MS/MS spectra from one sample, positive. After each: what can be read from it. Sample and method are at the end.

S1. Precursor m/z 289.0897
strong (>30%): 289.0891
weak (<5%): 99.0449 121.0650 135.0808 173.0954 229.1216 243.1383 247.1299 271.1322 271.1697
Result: The ion is C10H18NaO8+. This ion alone may not settle the call. Observed at 1.3 min.

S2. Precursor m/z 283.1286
strong (>30%): 283.1299 [C13H19N2O5+ (precursor)]
medium (5-30%): 107.0859 [C8H11+ loss of C5H8N2O5] 149.0600 [C9H9O2+ loss of C4H10N2O3] 161.0961 [C11H13O+ loss of C2H6N2O4] 177.0907 [C11H13O2+ loss of C2H6N2O3] 220.0976 [C12H14NO3+ loss of CH5NO2] 247.1073 265.0810 265.1180 266.1033 [C13H16NO5+ loss of NH3]
Result: The ion is C13H19N2O5+. Observed at 1.5 min.

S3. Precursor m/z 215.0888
strong (>30%): 151.0753 215.0892 [C8H16NaO5+ (precursor)]
medium (5-30%): 95.0496 [C6H7O+ loss of C2H9NaO4] 109.0653 [C7H9O+ loss of CH7NaO4] 123.0808 [C8H11O+ loss of H5NaO4] 137.0600 [C8H9O2+ loss of H7NaO3] 155.0707 [C8H11O3+ loss of H5NaO2] 179.0709 187.1086 197.0811
Result: Ion C8H16NaO5+, likely [M+Na]+ of C8H16O5; structure open. This scan alone may not settle the call. Observed at 1.5 min.

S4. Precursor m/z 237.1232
strong (>30%): 237.1237 [C12H17N2O3+ (precursor)]
medium (5-30%): 177.1034 [C10H13N2O+ loss of C2H4O2] 219.0768 219.1150
weak (<5%): 135.0802 [C9H11O+ loss of C3H6N2O2] 146.0600 [C9H8NO+ loss of C3H9NO2] 149.0961 [C10H13O+ loss of C2H4N2O2] 164.0705 [C9H10NO2+ loss of C3H7NO] 191.1061 220.0970 [C12H14NO3+ loss of NH3]
Result: Best ion formula, uncertain: C12H17N2O3+. Observed at 1.8 min.

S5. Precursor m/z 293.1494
strong (>30%): 293.1508 [C15H21N2O4+ (precursor)]
medium (5-30%): 265.0821 275.1025 275.1384
weak (<5%): 85.0291 [C4H5O2+] 87.0446 [C4H7O2+] 111.0444 [C6H7O2+ loss of C9H14N2O2] 136.0760 [C8H10NO+ loss of C7H11NO3] 249.1235 [C13H17N2O3+ loss of C2H4O] 261.1260
Result: The ion is C15H21N2O4+. This scan alone may not settle the call. Observed at 2.0 min.

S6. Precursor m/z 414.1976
strong (>30%): 99.0446 [C5H7O2+] 101.0602 [C5H9O2+] 129.0912 [C7H13O2+] 379.0989
medium (5-30%): 143.0704 [C7H11O3+] 157.0861 175.0965 [C8H15O4+] 333.0972 361.0897 397.1104
Result: Best ion formula, uncertain: C16H32NO11+. Observed at 2.4 min.

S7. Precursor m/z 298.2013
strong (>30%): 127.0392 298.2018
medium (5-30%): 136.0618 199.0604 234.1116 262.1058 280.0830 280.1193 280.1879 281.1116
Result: The ion is C16H28NO4+. Observed at 2.6 min.

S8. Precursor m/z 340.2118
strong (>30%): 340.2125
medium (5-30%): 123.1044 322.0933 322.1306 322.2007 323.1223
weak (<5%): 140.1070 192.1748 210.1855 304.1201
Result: Best ion formula, uncertain: C18H30NO5+. Observed at 2.7 min.

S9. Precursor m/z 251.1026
strong (>30%): 150.0775 215.0821 [C12H11N2O2+ loss of 2 H2O] 233.0924 [C12H13N2O3+ loss of H2O] 251.1031 [C12H15N2O4+ (precursor)]
medium (5-30%): 88.0400 [C3H6NO2+ loss of C9H9NO2] 206.1176 215.1178 219.1128 233.1283 234.1123
Result: Best ion formula, uncertain: C12H15N2O4+. Observed at 2.9 min.

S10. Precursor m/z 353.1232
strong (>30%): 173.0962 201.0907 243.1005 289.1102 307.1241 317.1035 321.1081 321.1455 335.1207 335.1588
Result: Best ion formula, uncertain: C17H21O8+. This ion alone may not settle the call. Observed at 3.5 min.

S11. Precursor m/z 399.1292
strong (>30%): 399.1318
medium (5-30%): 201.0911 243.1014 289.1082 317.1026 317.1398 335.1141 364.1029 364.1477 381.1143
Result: Likely calcium adduct ion: CaC15H28O8Na+. Observed at 3.6 min.

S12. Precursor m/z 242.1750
strong (>30%): 196.1696 [C12H22NO+ loss of CH2O2] 242.1750 [C13H24NO3+ (precursor)]
medium (5-30%): 85.0892 180.1745 [C12H22N+ loss of CH2O3] 182.0809 210.0762
weak (<5%): 84.0814 [C5H10N+ loss of C8H14O3] 93.0705 [C7H9+ loss of C6H15NO3] 107.0860 [C8H11+ loss of C5H13NO3] 133.1014
Result: Ion C13H24NO3+, likely [M+H]+ of C13H23NO3; structure open. Observed at 3.7 min.

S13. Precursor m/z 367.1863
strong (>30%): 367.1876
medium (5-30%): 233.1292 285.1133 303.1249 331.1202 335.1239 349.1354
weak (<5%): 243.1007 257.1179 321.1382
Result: Best ion formula, uncertain: C18H27N2O6+. This spectrum alone may not be enough to confirm it. Observed at 3.9 min.

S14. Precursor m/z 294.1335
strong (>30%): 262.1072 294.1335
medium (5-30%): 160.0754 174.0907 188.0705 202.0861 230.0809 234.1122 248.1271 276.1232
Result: Ion C15H20NO5+, likely [M+H]+ of C15H19NO5; structure open. Observed at 3.9 min.

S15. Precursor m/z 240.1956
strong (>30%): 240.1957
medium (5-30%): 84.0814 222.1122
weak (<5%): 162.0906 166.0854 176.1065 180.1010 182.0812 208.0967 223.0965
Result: Best ion formula, uncertain: C14H26NO2+. This spectrum alone may not be enough to confirm it. Observed at 4.0 min.

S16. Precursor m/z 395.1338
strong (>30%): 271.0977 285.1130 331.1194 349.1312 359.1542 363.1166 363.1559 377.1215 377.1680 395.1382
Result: Ion C19H23O9+, likely [M+H]+ of C19H22O9; structure open. Observed at 4.1 min.

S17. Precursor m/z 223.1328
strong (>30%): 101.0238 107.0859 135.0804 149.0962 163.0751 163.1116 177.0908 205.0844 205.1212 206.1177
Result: Losses from the precursor: C2H6O to 177.0908, C2H4O2 to 163.1116. By mass alone: 149.0962 C10H13O+, 107.0859 C8H11+, 101.0238 C4H5O3+. No formula scored well. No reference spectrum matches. Observed at 4.4 min.

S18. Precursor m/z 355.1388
strong (>30%): 189.0909 [C12H13O2+ loss of C5H10O6] 203.1067 [C13H15O2+ loss of C4H8O6] 231.1010 245.1165 259.0962 273.1128 [C16H17O4+ loss of CH6O4] 291.1250 319.1186 [C17H19O6+ loss of 2 H2O] 323.1230 337.1326
Result: Ion C17H23O8+, likely [M+H]+ of C17H22O8; structure open. Observed at 4.5 min.

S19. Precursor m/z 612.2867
strong (>30%): 128.0708 [C6H10NO2+] 170.0813 [C8H12NO3+]
medium (5-30%): 110.0604 [C6H8NO+] 111.0444 [C6H7O2+] 124.0760 [C7H10NO+] 125.0601 [C7H9O2+] 142.0863 [C7H12NO2+] 184.0969 [C9H14NO3+] 202.1075 [C9H16NO4+]
weak (<5%): 83.0498 [C5H7O+]
Result: Best ion formula, uncertain: C26H46NO15+. Observed at 4.6 min.

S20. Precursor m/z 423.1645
strong (>30%): 239.1069 [C16H15O2+ loss of C5H12O7] 299.1292 [C18H19O4+ loss of C3H8O5] 313.1440 [C19H21O4+ loss of C2H6O5] 327.1231 [C19H19O5+ loss of C2H8O4] 345.1348 [C19H21O6+ loss of C2H6O3] 359.1531 387.1380 391.1472 405.1528 423.1646 [C21H27O9+ (precursor)]
Result: Best ion formula, uncertain: C21H27O9+. Observed at 5.3 min.

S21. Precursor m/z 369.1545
strong (>30%): 157.1012 203.1066 [C13H15O2+ loss of C5H10O6] 231.1014 [C14H15O3+ loss of C4H10O5] 245.1173 [C15H17O3+ loss of C3H8O5] 259.1330 [C16H19O3+ loss of C2H6O5] 273.1124 [C16H17O4+ loss of C2H8O4] 291.1238 [C16H19O5+ loss of C2H6O3] 305.1386 [C17H21O5+ loss of CH2O2 + H2O] 333.1335 [C18H21O6+ loss of 2 H2O] 351.1455 [C18H23O7+ loss of H2O]
Result: Ion C18H25O8+, likely [M+H]+ of C18H24O8; structure open. Observed at 5.6 min.

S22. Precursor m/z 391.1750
strong (>30%): 227.1069 [C15H15O2+ loss of C6H12O5] 241.1223 [C16H17O2+ loss of C5H10O5] 269.1177 [C17H17O3+ loss of C4H10O4] 287.1290 [C17H19O4+ loss of C4H8O3] 297.1125 [C18H17O4+ loss of C3H10O3] 315.1236 [C18H19O5+ loss of C3H8O2] 329.1389 [C19H21O5+ loss of C2H6O2] 347.1499 [C19H23O6+ loss of C2H4O] 361.1314 375.1420
Result: Best ion formula, uncertain: C21H27O7+. Observed at 5.6 min.

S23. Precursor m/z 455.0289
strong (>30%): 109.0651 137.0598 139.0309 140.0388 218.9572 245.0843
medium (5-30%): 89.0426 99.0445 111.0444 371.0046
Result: By mass alone: 111.0444 C6H7O2+, 109.0651 C7H9O+, 99.0445 C5H7O2+. No formula scored well. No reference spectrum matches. Observed at 5.9 min.

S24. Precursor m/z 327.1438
strong (>30%): 161.0961 [C11H13O+ loss of C5H10O6] 175.0752 [C11H11O2+ loss of C5H12O5] 189.0909 [C12H13O2+ loss of C4H10O5] 207.1014 [C12H15O3+ loss of C4H8O4] 217.0861 [C13H13O3+ loss of C3H10O4] 231.1016 [C14H15O3+ loss of C2H8O4] 235.0959 249.1115 277.1070 [C15H17O5+ loss of CH6O2] 295.1165
Result: Ion C16H23O7+, likely [M+H]+ of C16H22O7; structure open. Observed at 6.3 min.

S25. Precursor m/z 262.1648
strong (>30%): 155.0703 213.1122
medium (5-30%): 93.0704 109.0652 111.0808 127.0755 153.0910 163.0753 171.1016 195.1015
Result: Ion C12H24NO5+, likely [M+NH4]+ of C12H20O5; structure open. Much of the strong signal is not assigned to this ion. Observed at 6.5 min.

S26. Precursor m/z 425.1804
strong (>30%): 199.1119 [C14H15O+] 227.1074 [C15H15O2+ loss of C6H14O7] 241.1227 [C16H17O2+ loss of C5H12O7] 269.1187 287.1292 [C17H19O4+ loss of C4H10O5] 301.1448 [C18H21O4+ loss of C3H8O5] 315.1239 [C18H19O5+ loss of C3H10O4] 329.1402 [C19H21O5+ loss of C2H8O4] 347.1509 [C19H23O6+ loss of C2H6O3] 375.1471
Result: The ion is C21H29O9+. Observed at 6.7 min.

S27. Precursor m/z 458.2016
strong (>30%): 257.1172 285.1125 303.1230 331.1175 [C18H19O6+ loss of C3H13NO4] 345.1334 [C19H21O6+ loss of C2H11NO4] 349.1282 [C18H21O7+ loss of C3H11NO3] 363.1435 391.1377 409.1457 423.1585
Result: Ion C21H32NO10+, likely [M+NH4]+ of C21H28O10; structure open. Observed at 6.9 min.

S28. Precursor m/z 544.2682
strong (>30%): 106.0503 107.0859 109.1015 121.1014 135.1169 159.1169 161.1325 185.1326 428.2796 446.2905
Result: By mass alone: 161.1325 C12H17+, 159.1169 C12H15+, 135.1169 C10H15+, 121.1014 C9H13+, 109.1015 C8H13+, 107.0859 C8H11+, 106.0503 C3H8NO3+. Ranked ion formulas (unconfirmed): C25H42N3O8S+ (100% of fragment height); C26H43NO9P+ (100% of fragment height). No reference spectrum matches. Observed at 7.1 min.

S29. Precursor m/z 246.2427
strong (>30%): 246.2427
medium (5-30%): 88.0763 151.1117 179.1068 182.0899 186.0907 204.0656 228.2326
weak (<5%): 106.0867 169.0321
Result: Best ion formula, uncertain: C14H32NO2+. This scan alone may not settle the call. Observed at 7.2 min.

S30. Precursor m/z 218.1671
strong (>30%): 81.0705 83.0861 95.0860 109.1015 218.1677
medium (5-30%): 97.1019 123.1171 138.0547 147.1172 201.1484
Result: By mass alone: 147.1172 C11H15+, 123.1171 C9H15+, 109.1015 C8H13+, 97.1019 C7H13+, 95.0860 C7H11+, 83.0861 C6H11+, 81.0705 C6H9+. Ranked ion formulas (unconfirmed): C12H25ClN+ (61% of fragment height). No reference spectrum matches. Observed at 7.3 min.

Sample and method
Source given for the study: environmental samples
Mass spectrometer: Q Exactive
Preparation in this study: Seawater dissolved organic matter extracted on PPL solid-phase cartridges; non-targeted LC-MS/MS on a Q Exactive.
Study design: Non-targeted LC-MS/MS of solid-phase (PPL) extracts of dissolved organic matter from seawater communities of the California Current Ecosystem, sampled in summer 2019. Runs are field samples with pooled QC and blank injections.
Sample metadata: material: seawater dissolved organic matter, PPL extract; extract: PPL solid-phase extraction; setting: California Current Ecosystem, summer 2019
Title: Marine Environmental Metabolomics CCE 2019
